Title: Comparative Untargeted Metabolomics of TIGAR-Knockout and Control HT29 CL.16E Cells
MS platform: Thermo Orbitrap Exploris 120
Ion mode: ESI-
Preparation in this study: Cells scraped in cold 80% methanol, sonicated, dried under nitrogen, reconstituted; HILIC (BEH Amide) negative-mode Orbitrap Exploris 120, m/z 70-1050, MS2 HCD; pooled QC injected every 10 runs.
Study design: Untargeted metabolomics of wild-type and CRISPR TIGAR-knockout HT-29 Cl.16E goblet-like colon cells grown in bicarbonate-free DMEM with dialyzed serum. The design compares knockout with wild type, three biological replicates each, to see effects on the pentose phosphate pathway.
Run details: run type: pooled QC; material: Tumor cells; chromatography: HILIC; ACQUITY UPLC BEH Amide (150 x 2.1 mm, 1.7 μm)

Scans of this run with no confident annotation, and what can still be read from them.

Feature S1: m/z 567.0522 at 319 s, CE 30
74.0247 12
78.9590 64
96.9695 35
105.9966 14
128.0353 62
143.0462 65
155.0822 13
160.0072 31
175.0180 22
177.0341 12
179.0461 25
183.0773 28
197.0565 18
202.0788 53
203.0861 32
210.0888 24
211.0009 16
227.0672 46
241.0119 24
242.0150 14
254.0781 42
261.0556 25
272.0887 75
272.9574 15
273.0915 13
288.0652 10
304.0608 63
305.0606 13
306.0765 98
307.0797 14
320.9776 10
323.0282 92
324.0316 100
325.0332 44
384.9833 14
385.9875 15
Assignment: Best ion formula, uncertain: C15H23N2O17P2-. The selected precursor is its M+2 isotope peak. Confidence 0.54. The spectrum may be mixed.

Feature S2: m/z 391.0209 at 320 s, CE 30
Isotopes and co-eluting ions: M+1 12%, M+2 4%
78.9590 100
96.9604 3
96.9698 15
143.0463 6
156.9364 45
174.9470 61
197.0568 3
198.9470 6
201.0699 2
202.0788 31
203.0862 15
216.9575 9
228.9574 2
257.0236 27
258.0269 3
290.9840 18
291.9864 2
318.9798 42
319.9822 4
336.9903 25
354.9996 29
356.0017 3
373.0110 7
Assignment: Losses from the precursor: 2 H2O to 354.9996, 3 H2O to 336.9903.

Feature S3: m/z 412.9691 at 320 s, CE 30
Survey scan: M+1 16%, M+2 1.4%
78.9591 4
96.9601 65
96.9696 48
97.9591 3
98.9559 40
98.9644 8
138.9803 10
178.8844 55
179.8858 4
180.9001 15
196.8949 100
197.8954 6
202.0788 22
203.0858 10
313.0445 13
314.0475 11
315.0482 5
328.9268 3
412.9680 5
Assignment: Reads as inorganic or metal-containing ion. Confidence 0.65.

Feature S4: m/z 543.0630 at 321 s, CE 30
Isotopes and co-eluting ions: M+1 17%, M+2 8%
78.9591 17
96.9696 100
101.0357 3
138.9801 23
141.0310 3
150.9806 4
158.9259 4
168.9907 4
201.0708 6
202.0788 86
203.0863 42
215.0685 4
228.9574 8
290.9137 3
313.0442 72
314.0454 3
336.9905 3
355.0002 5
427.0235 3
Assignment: Candidate ion formulas, none certain: C13H25N2O17P2- (score 0.29, explains 94%).

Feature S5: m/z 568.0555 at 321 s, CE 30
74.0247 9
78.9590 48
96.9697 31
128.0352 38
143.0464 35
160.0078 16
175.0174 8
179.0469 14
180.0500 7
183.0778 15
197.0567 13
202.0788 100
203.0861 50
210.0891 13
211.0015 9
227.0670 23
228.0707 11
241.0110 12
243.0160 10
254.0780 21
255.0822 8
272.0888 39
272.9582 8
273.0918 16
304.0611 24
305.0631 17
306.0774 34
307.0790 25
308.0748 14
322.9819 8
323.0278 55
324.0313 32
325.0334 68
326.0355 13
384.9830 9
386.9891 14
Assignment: No annotation. The spectrum may be mixed.

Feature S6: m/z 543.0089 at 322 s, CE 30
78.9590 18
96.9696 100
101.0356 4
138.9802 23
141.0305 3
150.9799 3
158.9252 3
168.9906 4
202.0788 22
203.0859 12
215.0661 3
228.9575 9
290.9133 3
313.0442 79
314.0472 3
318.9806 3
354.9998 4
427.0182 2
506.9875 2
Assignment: Candidate ion formulas, none certain: C12H21N2O16P2S- (score 0.11, explains 97%). The spectrum may be mixed.

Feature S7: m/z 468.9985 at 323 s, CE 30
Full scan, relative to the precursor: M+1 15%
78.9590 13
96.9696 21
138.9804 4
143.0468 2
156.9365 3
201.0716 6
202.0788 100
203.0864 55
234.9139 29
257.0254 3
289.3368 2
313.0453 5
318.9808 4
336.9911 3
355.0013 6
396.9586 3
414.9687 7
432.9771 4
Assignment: Candidate ion formulas, none certain: C12H15N4O10P2S- (score 0.11, explains 92%).

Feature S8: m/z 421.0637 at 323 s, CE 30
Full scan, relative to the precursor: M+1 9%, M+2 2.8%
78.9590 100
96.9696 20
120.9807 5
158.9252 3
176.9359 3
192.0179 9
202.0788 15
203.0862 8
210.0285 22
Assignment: Reads as inorganic or metal-containing ion. Confidence 0.80.
